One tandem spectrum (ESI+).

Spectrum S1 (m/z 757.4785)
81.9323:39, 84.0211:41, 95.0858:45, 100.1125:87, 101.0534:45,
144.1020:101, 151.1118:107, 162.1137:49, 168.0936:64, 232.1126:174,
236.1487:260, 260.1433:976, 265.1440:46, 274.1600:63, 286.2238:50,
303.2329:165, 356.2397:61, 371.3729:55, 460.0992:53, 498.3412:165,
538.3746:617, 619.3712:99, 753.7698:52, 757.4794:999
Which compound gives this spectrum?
Fragments with one fitting formula: 151.1118 C10H15O+, 144.1020 C7H14NO2+, 100.1125 C6H14N+. Retention time: 12.4 min.

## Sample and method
Source given for the study: environmental samples
MS platform: Q Exactive
Preparation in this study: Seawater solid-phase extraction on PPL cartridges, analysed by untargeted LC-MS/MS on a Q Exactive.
Material: coastal sea water DOM
Extract: PPL solid-phase extraction
Data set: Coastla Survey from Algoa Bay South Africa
